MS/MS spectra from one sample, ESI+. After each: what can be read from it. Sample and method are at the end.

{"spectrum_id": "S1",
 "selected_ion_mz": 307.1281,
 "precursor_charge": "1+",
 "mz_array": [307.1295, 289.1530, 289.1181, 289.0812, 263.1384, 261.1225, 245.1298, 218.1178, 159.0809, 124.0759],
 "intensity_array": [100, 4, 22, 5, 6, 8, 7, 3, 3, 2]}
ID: By mass alone: 124.0759 C7H10NO+. Eluted at 121 s.

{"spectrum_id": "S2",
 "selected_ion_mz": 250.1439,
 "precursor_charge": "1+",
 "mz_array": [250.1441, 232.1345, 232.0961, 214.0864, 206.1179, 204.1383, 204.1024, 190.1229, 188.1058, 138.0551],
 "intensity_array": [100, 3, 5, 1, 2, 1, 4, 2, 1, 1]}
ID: By mass alone: 138.0551 C7H8NO2+. Eluted at 43 s.

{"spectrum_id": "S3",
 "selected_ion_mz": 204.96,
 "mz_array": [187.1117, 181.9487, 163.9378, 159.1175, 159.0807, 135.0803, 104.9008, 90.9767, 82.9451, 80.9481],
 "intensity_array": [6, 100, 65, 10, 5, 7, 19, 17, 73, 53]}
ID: Likely inorganic or metal-containing ion. Eluted at 36 s.

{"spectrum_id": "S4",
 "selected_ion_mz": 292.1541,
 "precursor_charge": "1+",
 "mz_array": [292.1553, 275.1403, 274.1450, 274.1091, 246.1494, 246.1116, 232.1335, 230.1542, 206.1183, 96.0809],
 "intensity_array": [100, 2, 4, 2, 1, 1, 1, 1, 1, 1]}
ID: By mass alone: 96.0809 C6H10N+. Eluted at 39 s.

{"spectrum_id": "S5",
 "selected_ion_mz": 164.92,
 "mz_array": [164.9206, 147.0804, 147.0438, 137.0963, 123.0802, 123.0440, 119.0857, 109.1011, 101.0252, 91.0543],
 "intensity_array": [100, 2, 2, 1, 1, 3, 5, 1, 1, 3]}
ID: Not annotated. Eluted at 38 s.

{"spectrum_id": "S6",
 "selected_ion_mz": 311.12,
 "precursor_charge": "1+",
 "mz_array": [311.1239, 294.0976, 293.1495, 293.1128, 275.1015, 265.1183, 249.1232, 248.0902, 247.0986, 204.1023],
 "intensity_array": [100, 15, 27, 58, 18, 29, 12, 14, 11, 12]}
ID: Unknown. Eluted at 130 s.

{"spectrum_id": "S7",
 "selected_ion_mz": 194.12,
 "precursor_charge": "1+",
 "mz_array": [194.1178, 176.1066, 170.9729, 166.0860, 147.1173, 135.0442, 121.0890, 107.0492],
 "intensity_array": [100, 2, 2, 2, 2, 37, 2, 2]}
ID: By mass alone: 147.1173 C11H15+. Eluted at 106 s.

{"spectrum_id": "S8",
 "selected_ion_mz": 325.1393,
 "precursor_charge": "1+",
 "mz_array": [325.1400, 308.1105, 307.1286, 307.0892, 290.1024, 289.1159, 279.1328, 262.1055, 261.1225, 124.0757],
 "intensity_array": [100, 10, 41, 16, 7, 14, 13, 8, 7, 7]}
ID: By mass alone: 124.0757 C7H10NO+. Eluted at 129 s.

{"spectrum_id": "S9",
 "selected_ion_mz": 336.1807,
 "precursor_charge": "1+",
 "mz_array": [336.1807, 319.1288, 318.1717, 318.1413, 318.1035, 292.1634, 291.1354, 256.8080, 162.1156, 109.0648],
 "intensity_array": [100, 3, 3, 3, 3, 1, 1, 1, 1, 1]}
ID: By mass alone: 109.0648 C7H9O+. Eluted at 42 s.

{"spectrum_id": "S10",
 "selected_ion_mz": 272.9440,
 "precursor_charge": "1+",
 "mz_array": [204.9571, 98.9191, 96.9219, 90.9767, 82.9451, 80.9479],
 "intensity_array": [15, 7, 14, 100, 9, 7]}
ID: Likely inorganic or metal-containing ion. Eluted at 36 s.

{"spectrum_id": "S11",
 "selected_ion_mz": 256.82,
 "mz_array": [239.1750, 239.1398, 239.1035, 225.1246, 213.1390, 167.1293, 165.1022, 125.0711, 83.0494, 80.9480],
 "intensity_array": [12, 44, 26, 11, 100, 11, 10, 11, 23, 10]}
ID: Likely inorganic or metal-containing ion. A better scan would help confirm this. Eluted at 39 s.

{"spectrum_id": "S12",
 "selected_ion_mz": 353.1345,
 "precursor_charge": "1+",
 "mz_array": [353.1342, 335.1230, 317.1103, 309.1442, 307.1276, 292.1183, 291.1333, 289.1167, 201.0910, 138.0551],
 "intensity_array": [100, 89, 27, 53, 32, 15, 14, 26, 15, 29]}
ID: By mass alone: 138.0551 C7H8NO2+. Eluted at 131 s.

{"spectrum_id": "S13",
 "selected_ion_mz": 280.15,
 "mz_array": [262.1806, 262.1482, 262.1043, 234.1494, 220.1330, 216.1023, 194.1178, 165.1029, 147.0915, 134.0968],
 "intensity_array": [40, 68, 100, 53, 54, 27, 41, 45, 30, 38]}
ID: By mass alone: 165.1029 C9H13N2O+, 134.0968 C9H12N+. Eluted at 40 s.

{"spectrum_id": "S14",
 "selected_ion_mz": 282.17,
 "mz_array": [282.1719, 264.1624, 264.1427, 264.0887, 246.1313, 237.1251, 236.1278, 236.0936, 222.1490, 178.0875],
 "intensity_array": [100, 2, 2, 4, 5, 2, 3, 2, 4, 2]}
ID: Not annotated. Eluted at 126 s.

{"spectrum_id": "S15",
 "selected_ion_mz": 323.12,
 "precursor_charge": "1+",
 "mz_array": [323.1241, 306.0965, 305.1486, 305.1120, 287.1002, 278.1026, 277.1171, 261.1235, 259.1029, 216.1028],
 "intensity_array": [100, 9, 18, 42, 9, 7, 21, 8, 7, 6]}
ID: No annotation. Eluted at 130 s.

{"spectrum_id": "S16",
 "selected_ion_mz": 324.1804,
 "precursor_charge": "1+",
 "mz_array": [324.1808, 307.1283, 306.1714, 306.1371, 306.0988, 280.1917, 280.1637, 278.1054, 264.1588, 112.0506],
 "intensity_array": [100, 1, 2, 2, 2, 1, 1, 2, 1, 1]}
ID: By mass alone: 112.0506 C4H6N3O+. Eluted at 42 s.

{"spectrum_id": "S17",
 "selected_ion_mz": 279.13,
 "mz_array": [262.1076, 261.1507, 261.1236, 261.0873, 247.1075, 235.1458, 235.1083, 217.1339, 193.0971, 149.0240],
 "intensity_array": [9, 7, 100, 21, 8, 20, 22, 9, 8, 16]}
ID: No confident match or formula. Eluted at 42 s.

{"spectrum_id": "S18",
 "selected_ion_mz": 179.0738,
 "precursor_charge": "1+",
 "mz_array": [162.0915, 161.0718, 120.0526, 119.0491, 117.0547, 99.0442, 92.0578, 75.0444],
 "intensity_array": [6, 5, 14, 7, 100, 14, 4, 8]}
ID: By mass alone: 117.0547 C5H9O3+, 75.0444 C3H7O2+. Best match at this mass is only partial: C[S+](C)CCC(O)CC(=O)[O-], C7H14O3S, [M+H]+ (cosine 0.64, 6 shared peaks). Eluted at 38 s.

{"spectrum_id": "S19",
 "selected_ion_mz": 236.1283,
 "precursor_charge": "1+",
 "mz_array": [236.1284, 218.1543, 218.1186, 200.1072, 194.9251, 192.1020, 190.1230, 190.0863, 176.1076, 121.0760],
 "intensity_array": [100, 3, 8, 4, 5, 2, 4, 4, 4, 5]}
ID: Not annotated. Eluted at 43 s.

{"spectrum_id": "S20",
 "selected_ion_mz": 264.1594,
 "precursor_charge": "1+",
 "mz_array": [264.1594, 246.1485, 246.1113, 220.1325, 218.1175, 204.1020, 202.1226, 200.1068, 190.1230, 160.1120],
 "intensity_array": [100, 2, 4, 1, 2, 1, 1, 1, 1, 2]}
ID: By mass alone: 160.1120 C11H14N+. Eluted at 40 s.

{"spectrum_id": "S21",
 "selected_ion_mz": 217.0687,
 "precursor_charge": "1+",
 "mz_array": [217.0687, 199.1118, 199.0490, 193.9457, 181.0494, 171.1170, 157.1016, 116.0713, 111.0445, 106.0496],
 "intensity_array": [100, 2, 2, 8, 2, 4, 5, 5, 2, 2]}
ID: By mass alone: 106.0496 C3H8NO3+. Eluted at 51 s.

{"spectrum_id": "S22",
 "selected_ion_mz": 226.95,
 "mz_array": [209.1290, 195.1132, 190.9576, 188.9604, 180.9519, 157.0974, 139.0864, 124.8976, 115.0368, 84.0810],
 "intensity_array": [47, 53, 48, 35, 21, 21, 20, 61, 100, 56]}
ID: Likely inorganic or metal-containing ion. A better scan would help confirm this. Eluted at 38 s.

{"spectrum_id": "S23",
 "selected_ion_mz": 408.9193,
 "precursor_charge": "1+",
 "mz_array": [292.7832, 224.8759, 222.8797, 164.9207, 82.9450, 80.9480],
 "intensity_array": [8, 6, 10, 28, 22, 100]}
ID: Likely inorganic or metal-containing ion. Eluted at 37 s.

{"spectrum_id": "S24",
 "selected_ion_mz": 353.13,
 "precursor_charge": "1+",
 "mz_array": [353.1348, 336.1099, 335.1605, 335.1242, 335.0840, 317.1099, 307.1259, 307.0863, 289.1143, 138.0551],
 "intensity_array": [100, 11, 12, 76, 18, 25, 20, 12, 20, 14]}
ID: Reads as calcium adduct ion (CaC11H27N3O5S+). Eluted at 120 s.

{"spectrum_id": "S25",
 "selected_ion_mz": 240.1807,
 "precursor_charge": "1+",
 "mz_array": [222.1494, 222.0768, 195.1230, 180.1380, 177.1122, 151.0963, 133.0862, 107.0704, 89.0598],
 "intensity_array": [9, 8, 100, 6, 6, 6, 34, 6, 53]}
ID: By mass alone: 107.0704 C4H11O3+. Eluted at 104 s.

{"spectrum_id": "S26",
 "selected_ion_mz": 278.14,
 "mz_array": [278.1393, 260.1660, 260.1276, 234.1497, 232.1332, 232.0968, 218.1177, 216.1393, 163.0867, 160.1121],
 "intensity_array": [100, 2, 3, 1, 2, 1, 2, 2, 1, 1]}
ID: By mass alone: 160.1121 C11H14N+. Eluted at 41 s.

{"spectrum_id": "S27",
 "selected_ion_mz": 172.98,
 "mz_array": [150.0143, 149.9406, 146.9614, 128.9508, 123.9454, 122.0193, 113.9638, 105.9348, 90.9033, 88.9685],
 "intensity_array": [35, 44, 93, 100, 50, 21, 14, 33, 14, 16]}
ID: Likely inorganic or metal-containing ion. Eluted at 46 s.

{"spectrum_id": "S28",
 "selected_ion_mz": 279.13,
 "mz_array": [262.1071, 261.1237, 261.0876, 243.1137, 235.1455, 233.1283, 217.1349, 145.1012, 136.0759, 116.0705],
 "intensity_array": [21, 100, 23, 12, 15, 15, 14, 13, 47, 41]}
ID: By mass alone: 136.0759 C8H10NO+, 116.0705 C5H10NO2+. Possible markers: 136.0759 (tyrosine immonium). Eluted at 128 s.

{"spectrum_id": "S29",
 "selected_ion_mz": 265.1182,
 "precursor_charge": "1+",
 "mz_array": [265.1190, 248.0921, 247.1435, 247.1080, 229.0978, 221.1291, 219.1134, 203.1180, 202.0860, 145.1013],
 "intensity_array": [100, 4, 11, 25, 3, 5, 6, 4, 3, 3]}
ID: Unassigned. Eluted at 133 s.

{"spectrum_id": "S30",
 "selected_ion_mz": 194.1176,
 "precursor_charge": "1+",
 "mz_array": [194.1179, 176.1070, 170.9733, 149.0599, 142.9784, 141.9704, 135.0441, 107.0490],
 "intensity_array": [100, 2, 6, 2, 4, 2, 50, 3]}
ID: By mass alone: 107.0490 C7H7O+. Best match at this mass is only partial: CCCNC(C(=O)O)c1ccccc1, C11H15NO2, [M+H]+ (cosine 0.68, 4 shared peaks). Eluted at 65 s.

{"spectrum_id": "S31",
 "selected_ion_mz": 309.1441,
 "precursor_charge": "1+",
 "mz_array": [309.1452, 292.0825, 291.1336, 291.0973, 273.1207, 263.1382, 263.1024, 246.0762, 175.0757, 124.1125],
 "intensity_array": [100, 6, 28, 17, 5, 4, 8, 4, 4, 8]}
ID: By mass alone: 124.1125 C8H14N+. Eluted at 118 s.

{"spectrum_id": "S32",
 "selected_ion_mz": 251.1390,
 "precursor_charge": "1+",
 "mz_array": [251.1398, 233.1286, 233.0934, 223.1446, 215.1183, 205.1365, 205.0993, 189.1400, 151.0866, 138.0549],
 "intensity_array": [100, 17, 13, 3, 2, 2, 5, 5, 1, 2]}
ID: By mass alone: 151.0866 C8H11N2O+, 138.0549 C7H8NO2+. Eluted at 129 s.

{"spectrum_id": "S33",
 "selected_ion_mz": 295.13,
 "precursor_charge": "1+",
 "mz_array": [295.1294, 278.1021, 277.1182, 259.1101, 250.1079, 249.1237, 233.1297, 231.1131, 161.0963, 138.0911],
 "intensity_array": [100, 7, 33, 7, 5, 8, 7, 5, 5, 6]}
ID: Unassigned. Eluted at 124 s.

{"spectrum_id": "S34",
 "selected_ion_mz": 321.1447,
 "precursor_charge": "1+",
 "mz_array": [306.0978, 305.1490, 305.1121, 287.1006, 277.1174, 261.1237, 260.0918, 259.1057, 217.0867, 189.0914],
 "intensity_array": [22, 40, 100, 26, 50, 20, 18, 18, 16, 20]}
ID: Unassigned. Eluted at 124 s.

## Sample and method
Source given for the study: environmental samples
Acquired on: Q Exactive
Study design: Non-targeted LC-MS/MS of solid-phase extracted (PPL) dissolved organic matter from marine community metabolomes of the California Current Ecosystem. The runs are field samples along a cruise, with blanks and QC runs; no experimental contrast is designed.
This injection: method: C18 reverse phase, positive ESI, Q Exactive; extract: PPL solid-phase extraction, methanol elution; material: seawater dissolved organic matter
Project: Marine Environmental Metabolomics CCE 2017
